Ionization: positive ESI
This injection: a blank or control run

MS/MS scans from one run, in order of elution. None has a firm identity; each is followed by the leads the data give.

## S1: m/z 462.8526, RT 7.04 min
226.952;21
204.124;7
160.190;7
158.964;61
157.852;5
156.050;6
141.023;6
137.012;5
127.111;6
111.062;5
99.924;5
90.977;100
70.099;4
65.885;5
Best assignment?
Reads as salt cluster ion (C4H8O10Cl2Na6K+). Estimated probability 0.87.

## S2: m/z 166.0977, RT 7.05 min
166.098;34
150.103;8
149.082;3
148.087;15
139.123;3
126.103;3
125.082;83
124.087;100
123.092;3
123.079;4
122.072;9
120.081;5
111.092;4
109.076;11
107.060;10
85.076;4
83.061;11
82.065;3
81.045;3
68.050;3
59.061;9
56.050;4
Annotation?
Ion C8H12N3O+, likely [M+H]+ of C8H11N3O; structure open. Estimated probability 0.88.
Peak assignments: 59.061: C2H7N2+ | 83.061: C4H7N2+ (C4H5NO lost) | 85.076: C4H9N2+ (C4H3NO lost) | 107.060: C6H7N2+ (C2H5NO lost) | 109.076: C6H9N2+ (C2H3NO lost) | 111.092: C6H11N2+ (C2HNO lost) | 122.072: C6H8N3+ (C2H4O lost) | 124.087: C6H10N3+ (C2H2O lost) | 148.087: C8H10N3+ (H2O lost) | 166.098: C8H12N3O+ precursor
Ranked candidates for C8H11N3O [M+H]+: N-(2,5-dimethylpyrimidin-4-yl)acetamide, CC(=O)Nc1nc(C)ncc1C (in silico): 0.09 | CC(=O)Nc1cnc(C)nc1C (in silico): 0.04 | CC(=O)Nc1nc(C)cnc1C (in silico): 0.04 | none of these: 0.83

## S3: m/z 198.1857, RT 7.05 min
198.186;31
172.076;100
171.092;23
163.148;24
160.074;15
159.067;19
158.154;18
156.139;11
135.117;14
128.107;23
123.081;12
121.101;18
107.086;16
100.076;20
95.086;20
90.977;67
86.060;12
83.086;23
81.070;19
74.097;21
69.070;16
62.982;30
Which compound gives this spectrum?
Ion C12H24NO+, likely [M+H]+ of C12H23NO; structure open. Estimated probability 0.85.
Peak assignments: 69.070: C5H9+ | 74.097: C4H12N+ | 81.070: C6H9+ | 83.086: C6H11+ | 86.060: C4H8NO+ | 95.086: C7H11+ | 100.076: C5H10NO+ (C7H14 lost) | 107.086: C8H11+ (C4H13NO lost) | 121.101: C9H13+ (C3H11NO lost) | 128.107: C7H14NO+ (C5H10 lost) | 135.117: C10H15+ (C2H9NO lost) | 156.139: C9H18NO+ (C3H6 lost) | 158.154: C9H20NO+ (C3H4 lost) | 163.148: C12H19+ (H2O + NH3 lost) | 198.186: C12H24NO+ precursor

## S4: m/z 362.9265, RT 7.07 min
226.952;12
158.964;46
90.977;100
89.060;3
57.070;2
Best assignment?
Reads as salt cluster ion (C5H5O10Na6+). Estimated probability 0.94.

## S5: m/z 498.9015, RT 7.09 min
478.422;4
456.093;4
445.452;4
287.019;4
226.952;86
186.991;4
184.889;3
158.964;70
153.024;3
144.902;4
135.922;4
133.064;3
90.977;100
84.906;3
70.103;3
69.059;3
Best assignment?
Reads as salt cluster ion (C7H3O10F6Na6+). Estimated probability 0.96.

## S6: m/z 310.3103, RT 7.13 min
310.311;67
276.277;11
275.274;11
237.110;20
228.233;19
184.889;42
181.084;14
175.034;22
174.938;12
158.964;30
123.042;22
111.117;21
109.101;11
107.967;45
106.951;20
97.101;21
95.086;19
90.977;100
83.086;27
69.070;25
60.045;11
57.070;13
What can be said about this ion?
Best ion formula, uncertain: C20H40NO+. Much of the strong signal is not assigned to this ion.

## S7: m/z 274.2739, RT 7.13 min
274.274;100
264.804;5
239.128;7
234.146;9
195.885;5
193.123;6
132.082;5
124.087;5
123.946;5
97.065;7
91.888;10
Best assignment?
Best ion formula, uncertain: C16H36NO2+.

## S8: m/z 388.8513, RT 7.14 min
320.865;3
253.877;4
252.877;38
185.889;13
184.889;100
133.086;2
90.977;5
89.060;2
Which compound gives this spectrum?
Likely inorganic or metal-containing ion. Estimated probability 0.80.

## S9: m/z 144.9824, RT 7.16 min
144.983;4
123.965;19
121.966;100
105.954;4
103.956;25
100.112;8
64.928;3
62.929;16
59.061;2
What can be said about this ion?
Likely inorganic or metal-containing ion. Estimated probability 0.80.

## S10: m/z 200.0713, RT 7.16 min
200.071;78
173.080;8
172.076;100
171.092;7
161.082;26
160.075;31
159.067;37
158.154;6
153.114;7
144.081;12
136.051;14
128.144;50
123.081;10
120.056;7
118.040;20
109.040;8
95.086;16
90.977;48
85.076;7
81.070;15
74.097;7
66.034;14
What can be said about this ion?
Best ion formula, uncertain: C12H10NO2+. This spectrum alone may not be enough to confirm it.

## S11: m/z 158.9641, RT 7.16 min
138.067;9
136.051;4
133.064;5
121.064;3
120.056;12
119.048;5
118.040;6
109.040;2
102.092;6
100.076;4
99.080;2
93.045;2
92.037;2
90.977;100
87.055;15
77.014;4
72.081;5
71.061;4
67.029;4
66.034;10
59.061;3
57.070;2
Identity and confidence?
No annotation.

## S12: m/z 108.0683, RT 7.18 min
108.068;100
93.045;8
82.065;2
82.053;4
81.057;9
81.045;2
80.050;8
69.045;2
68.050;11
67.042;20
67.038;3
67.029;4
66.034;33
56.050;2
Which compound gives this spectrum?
Neutral losses: HCN to 81.057. Fragments with one fitting formula: 93.045 C5H5N2+, 81.045 C4H5N2+, 80.050 C5H6N+, 69.045 C3H5N2+, 68.050 C4H6N+, 67.029 C3H3N2+, 66.034 C4H4N+.

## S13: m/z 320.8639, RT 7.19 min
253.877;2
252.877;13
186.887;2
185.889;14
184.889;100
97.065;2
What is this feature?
Likely inorganic or metal-containing ion. Estimated probability 0.80.

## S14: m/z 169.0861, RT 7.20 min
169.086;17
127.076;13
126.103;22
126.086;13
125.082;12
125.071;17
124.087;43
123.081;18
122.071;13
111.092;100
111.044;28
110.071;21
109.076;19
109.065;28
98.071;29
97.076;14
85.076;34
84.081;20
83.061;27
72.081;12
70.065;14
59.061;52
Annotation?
Neutral losses: C2H2O to 127.076, CH2O2 to 123.081, C2H4O2 to 109.065. Fragments with one fitting formula: 127.076 C7H11O2+, 125.071 C6H9N2O+, 124.087 C6H10N3+, 123.081 C8H11O+, 122.071 C6H8N3+, 111.092 C6H11N2+, 111.044 C6H7O2+, 110.071 C5H8N3+, 109.076 C6H9N2+, 109.065 C7H9O+, 98.071 C4H8N3+, 97.076 C5H9N2+, 59.061 C2H7N2+. Commonly read as 110.071 (histidine immonium), though other structures fit.

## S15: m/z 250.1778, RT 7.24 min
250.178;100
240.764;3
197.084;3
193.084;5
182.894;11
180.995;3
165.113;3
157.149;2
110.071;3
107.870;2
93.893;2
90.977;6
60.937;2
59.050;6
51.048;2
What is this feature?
Composition C13H25NNaO2+; not identified further. This ion alone may not settle the call.

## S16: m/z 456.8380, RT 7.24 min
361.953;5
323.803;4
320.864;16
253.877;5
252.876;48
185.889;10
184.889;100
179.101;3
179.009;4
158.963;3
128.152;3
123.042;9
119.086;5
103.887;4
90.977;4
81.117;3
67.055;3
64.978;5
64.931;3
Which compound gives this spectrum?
Likely inorganic or metal-containing ion. Estimated probability 0.80.

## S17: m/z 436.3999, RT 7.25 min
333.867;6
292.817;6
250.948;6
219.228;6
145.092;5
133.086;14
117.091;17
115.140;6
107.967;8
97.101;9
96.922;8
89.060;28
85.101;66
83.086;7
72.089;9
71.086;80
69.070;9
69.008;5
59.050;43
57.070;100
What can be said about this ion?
Tentatively CCCCCCCCCCCCOCC(C)OCC(C)OCC(C)OCC(C)O or a related isomer (C24H50O5, [M+NH4]+). Estimated probability 0.55.
Peak assignments: 57.070: C4H9+ | 59.050: C3H7O+ | 69.070: C5H9+ | 71.086: C5H11+ | 83.086: C6H11+ | 85.101: C6H13+ | 97.101: C7H13+ | 117.091: C6H13O2+
Ranked candidates for C24H50O5 [M+NH4]+: CCCCCCCCCCCCOCC(C)OCC(C)OCC(C)OCC(C)O: 0.55 | 2-[2-[2-(2-dodecoxypropoxy)propoxy]propoxy]propan-1-ol, CCCCCCCCCCCCOC(C)COC(C)COC(C)COC(C)CO: 0.21 | none of these: 0.24

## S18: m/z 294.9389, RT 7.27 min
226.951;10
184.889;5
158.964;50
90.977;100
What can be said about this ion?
Likely inorganic or metal-containing ion. Estimated probability 0.80.

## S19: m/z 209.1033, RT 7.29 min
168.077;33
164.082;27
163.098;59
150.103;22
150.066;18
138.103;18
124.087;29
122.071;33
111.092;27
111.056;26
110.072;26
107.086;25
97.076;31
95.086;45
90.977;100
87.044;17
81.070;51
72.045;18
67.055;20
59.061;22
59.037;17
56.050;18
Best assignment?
Best ion formula, uncertain: C9H13N4O2+. Estimated probability 0.64.
Peak assignments: 56.050: C3H6N+ | 59.061: C2H7N2+ | 67.055: C5H7+ | 72.045: C3H6NO+ | 81.070: C6H9+ | 87.044: C4H7O2+ | 95.086: C7H11+ | 97.076: C5H9N2+ | 110.072: C5H8N3+ (C4H5NO2 lost) | 111.056: C5H7N2O+ (C4H6N2O lost) | 111.092: C6H11N2+ (C3H2N2O2 lost) | 122.071: C6H8N3+ (C3H5NO2 lost) | 124.087: C6H10N3+ (C3H3NO2 lost) | 138.103: C7H12N3+ (C2HNO2 lost) | 150.066: C7H8N3O+ (C2H5NO lost) | 150.103: C8H12N3+ (CHNO2 lost) | 163.098: C8H11N4+ (CH2O2 lost) | 164.082: C8H10N3O+ (CH3NO lost) | 168.077: C7H10N3O2+ (C2H3N lost)

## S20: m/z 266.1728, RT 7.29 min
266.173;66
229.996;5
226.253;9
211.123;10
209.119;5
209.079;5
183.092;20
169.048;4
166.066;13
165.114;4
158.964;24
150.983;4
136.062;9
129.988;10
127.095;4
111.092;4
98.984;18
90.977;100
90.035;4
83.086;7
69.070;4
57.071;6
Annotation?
Composition C13H25NNaO3+; not identified further. This ion alone may not settle the call. Much of the strong signal is not assigned to this ion.

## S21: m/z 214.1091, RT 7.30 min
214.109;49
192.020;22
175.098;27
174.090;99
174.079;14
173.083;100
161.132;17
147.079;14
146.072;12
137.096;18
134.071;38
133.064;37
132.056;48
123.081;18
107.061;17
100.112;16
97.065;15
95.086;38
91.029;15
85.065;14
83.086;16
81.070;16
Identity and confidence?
Best ion formula, uncertain: C11H12N5+. Estimated probability 0.69.
Peak assignments: 81.070: C6H9+ | 91.029: C5H3N2+ | 107.061: C6H7N2+ | 132.056: C7H6N3+ (C4H6N2 lost) | 133.064: C7H7N3+• | 134.071: C7H8N3+ (C4H4N2 lost) | 146.072: C8H8N3+ (C3H4N2 lost) | 147.079: C8H9N3+• | 173.083: C9H9N4+ (C2H3N lost) | 174.090: C9H10N4+• | 175.098: C9H11N4+ (C2HN lost) | 214.109: C11H12N5+ precursor
Ranked candidates for C11H11N5 [M+H]+: 2-Amino-3,8-dimethylimidazo-[4,5-f]quinoxaline (MeIQx), Cc1cnc2ccc3c(nc(N)n3C)c2n1: 0.10 | none of these: 0.90

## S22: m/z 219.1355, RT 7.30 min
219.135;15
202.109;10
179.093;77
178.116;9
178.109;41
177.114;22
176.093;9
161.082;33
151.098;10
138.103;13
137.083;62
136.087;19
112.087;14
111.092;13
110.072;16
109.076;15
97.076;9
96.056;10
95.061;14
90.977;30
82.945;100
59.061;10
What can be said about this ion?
Composition C10H15N6+; not identified further. This scan alone may not settle the call. Estimated probability 0.95.
Peak assignments: 59.061: C2H7N2+ | 95.061: C5H7N2+ | 96.056: C4H6N3+ | 97.076: C5H9N2+ | 109.076: C6H9N2+ | 110.072: C5H8N3+ | 111.092: C6H11N2+ | 112.087: C5H10N3+ | 136.087: C7H10N3+ (C3H5N3 lost) | 137.083: C6H9N4+ (C4H6N2 lost) | 138.103: C7H12N3+ (C3H3N3 lost) | 151.098: C7H11N4+ (C3H4N2 lost) | 161.082: C8H9N4+ (C2H6N2 lost) | 176.093: C8H10N5+ (C2H5N lost) | 178.109: C8H12N5+ (C2H3N lost) | 202.109: C10H12N5+ (NH3 lost) | 219.135: C10H15N6+ precursor
